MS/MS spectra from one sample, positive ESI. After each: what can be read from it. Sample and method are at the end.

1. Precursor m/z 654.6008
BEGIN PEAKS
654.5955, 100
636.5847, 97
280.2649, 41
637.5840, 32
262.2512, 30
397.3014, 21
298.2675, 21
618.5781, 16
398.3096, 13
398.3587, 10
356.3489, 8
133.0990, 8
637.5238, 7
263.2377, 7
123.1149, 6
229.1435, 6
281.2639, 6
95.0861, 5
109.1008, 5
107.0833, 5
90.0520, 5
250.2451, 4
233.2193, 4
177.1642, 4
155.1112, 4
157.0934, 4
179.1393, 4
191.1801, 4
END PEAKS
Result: Ion formula probably C40H80NO5+. Retention time: 19.5 min.

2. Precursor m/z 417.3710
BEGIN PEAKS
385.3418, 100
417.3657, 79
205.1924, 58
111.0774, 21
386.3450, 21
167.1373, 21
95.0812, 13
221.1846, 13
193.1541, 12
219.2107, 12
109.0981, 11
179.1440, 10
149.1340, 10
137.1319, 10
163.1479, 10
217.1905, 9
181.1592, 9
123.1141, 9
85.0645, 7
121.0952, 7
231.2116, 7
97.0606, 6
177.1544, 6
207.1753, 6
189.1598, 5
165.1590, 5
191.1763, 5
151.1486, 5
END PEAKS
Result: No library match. No formula scored well. Fragments with one fitting formula: 137.1319 C10H17+, 85.0645 C5H9O+. Retention time: 19.2 min.

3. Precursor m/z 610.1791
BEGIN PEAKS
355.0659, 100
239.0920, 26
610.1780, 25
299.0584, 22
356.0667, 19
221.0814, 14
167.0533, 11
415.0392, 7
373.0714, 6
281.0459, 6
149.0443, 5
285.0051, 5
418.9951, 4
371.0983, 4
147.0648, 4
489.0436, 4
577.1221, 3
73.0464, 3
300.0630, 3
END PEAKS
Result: Reads as siloxane background ion. Estimated probability 0.95. Retention time: 19.1 min.

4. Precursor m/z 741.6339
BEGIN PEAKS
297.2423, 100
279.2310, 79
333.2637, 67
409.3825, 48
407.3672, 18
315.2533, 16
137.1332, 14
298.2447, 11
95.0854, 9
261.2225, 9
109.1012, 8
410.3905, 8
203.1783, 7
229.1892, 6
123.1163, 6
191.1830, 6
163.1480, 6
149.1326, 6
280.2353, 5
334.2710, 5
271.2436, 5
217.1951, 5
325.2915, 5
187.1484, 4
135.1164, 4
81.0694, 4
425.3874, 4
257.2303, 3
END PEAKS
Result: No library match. No formula scored well. Fragments with one fitting formula: 123.1163 C9H15+, 95.0854 C7H11+. Retention time: 19.4 min.

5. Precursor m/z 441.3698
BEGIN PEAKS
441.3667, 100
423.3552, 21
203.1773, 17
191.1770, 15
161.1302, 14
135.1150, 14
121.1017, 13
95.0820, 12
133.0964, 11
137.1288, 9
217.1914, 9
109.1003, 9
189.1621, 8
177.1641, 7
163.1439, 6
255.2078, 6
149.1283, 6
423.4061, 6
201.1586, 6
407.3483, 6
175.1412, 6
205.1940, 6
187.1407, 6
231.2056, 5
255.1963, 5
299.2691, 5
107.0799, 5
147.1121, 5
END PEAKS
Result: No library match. No formula scored well. Fragments with one fitting formula: 147.1121 C6H15N2O2+, 133.0964 C5H13N2O2+, 109.1003 C8H13+. Retention time: 19.6 min.

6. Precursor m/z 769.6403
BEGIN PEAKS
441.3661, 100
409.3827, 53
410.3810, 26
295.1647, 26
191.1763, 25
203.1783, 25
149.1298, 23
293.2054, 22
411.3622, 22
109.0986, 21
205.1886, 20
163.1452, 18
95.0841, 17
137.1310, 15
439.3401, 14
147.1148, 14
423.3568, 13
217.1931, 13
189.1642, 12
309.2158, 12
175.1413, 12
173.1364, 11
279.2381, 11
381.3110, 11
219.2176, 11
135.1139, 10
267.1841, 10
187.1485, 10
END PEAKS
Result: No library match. No formula scored well. Fragments with one fitting formula: 137.1310 C10H17+, 95.0841 C7H11+. Retention time: 19.1 min.

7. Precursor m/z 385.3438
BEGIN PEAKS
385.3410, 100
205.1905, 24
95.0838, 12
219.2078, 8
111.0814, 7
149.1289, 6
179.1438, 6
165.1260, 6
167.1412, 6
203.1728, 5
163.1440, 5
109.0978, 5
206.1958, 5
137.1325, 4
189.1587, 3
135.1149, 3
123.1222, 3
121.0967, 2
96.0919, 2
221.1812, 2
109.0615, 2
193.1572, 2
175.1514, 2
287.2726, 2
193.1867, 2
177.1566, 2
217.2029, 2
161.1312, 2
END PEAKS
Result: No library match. No formula scored well. Fragments with one fitting formula: 161.1312 C12H17+. Retention time: 19.2 min.

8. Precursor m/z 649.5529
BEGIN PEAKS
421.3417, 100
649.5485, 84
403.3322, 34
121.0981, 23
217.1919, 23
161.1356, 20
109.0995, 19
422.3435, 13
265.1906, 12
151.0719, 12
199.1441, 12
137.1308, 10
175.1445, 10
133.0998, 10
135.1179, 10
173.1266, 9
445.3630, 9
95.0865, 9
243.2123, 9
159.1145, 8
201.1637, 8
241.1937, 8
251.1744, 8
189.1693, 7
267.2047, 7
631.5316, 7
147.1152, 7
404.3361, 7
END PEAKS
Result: Ion formula probably C44H73O3+. Estimated probability 0.76. Retention time: 19.1 min.
Assigned peaks: 109.0995 C8H13+ | 133.0998 C10H13+ | 137.1308 C10H17+ | 147.1152 C11H15+ | 241.1937 C18H25+ | 403.3322 C30H43+ | 421.3417 C30H45O+ | 445.3630 C29H49O3+ | 649.5485 precursor

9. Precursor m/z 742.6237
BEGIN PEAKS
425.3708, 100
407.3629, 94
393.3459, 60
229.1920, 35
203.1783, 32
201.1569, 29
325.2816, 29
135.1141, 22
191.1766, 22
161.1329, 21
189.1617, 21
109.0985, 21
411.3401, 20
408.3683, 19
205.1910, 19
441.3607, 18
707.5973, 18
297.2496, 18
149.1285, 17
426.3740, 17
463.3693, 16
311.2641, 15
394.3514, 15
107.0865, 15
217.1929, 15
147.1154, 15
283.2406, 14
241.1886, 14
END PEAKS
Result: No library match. No formula scored well. Fragments with one fitting formula: 147.1154 C11H15+. Retention time: 19.6 min.

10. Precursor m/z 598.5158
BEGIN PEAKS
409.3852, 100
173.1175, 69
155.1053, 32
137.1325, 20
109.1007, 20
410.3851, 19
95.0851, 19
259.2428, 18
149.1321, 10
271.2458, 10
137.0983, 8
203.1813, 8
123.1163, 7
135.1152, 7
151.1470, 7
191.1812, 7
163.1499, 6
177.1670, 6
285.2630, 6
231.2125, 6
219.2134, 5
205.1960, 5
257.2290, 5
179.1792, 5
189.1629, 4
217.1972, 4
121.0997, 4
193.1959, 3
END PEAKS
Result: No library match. No formula scored well. Fragments with one fitting formula: 151.1470 C11H19+, 135.1152 C10H15+, 123.1163 C9H15+, 109.1007 C8H13+, 95.0851 C7H11+. Retention time: 19.4 min.

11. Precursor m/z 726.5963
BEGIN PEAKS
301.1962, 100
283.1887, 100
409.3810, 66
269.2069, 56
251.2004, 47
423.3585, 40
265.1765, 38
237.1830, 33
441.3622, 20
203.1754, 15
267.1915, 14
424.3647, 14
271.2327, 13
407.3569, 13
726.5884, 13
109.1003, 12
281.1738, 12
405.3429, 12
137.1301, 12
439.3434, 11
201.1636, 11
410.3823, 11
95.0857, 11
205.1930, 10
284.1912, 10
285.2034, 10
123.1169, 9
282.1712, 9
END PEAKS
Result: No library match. No formula scored well. Fragments with one fitting formula: 109.1003 C8H13+. Retention time: 19.3 min.

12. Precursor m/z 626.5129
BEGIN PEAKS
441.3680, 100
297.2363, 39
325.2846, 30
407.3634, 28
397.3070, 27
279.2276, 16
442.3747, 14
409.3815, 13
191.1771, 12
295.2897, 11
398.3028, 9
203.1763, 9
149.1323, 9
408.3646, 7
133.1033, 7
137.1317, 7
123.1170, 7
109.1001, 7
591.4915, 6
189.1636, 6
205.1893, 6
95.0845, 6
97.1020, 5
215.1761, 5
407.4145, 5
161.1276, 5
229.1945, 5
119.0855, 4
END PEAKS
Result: Ion C40H68NO4+, likely [M+NH4]+ of C40H64O4; structure open. This scan alone may not settle the call. Estimated probability 0.78. Retention time: 19.1 min.
Assigned peaks: 95.0845 C7H11+ | 109.1001 C8H13+ | 119.0855 C9H11+ | 137.1317 C10H17+ | 229.1945 C17H25+ | 397.3070 C27H41O2+ | 398.3028 C26H40NO2+ | 407.3634 C30H47+ | 409.3815 C30H49+ | 441.3680 C30H49O2+

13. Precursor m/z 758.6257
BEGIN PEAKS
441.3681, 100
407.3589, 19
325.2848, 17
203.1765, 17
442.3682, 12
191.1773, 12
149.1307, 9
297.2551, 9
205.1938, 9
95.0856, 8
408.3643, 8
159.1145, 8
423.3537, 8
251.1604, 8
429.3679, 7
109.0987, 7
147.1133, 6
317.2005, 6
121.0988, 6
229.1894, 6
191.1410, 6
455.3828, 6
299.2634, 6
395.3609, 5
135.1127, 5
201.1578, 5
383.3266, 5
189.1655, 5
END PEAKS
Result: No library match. No formula scored well. Fragments with one fitting formula: 95.0856 C7H11+. Retention time: 19.2 min.

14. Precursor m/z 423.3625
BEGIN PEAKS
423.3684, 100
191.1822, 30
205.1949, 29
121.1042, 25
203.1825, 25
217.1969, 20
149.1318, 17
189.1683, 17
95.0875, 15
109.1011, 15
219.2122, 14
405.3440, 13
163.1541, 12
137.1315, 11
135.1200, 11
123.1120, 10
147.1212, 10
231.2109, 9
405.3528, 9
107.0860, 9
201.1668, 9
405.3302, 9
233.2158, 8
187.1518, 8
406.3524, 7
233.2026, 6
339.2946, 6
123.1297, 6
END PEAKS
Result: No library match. No formula scored well. Losses from the precursor: H2O to 405.3528. Fragments with one fitting formula: 163.1541 C6H19N4O+, 137.1315 C10H17+, 109.1011 C8H13+. Retention time: 19.3 min.

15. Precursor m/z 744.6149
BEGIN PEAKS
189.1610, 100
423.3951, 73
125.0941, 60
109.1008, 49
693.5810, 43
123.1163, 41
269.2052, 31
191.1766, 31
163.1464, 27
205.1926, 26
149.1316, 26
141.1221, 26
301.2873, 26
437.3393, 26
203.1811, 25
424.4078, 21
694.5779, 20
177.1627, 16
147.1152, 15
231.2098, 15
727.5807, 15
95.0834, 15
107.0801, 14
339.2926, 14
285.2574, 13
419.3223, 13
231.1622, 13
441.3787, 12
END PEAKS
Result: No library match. No formula scored well. Fragments with one fitting formula: 163.1464 C12H19+, 147.1152 C11H15+, 123.1163 C9H15+, 109.1008 C8H13+, 107.0801 C3H11N2O2+. Retention time: 19.2 min.

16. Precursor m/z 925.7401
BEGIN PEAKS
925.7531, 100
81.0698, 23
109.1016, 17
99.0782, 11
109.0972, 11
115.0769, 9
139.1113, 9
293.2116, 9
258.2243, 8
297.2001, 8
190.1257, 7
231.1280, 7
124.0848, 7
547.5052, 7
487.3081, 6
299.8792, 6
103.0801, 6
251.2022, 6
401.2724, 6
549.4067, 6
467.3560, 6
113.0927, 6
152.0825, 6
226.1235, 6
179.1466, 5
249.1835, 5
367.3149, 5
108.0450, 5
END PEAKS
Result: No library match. No formula scored well. Fragments with one fitting formula: 139.1113 C9H15O+, 81.0698 C6H9+. Retention time: 19.4 min.

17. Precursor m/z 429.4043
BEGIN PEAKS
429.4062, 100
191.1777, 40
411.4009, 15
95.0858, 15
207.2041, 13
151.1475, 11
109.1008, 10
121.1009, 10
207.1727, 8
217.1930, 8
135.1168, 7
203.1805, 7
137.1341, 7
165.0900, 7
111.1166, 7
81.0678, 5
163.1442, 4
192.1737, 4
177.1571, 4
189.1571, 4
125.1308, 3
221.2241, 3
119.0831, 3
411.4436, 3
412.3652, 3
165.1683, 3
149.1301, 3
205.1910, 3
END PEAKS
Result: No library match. No formula scored well. Fragments with one fitting formula: 151.1475 C11H19+, 111.1166 C8H15+, 109.1008 C8H13+. Retention time: 19.2 min.

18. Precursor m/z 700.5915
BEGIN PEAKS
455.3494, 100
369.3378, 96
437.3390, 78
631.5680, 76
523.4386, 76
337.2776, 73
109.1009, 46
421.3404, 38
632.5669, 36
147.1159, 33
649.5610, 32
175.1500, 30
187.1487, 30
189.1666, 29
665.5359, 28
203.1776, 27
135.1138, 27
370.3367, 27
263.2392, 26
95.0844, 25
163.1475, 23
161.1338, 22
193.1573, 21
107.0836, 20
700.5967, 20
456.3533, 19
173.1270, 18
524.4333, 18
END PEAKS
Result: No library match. No formula scored well. Fragments with one fitting formula: 163.1475 C12H19+, 147.1159 C11H15+, 109.1009 C8H13+, 95.0844 C7H11+. Retention time: 19.4 min.

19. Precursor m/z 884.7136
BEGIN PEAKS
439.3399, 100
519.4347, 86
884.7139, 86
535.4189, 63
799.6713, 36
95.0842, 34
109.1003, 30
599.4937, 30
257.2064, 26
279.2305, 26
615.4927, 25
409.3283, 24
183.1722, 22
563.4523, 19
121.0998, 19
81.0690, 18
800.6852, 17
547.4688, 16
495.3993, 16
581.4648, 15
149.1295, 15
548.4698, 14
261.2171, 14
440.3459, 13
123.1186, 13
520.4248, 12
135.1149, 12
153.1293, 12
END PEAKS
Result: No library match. No formula scored well. Fragments with one fitting formula: 109.1003 C8H13+, 95.0842 C7H11+, 81.0690 C6H9+. Retention time: 19.2 min.

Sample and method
Organism: Euphorbia abdelkuri
Mass spectrometer: maXis
Study design: Pooled ethyl acetate extracts of 43 Euphorbia species from a botanical garden greenhouse were profiled by LC-MS/MS to compare specialized metabolite diversity across species and subgeneric clades. The design is a species survey with one pooled extract per species.
Method: LC-MS/MS reverse phase C18, ESI positive, qTOF maXis II
Setting: botanical garden greenhouse
Material: whole plant, pooled specimens
Extract: ethyl acetate then acetonitrile
Dataset: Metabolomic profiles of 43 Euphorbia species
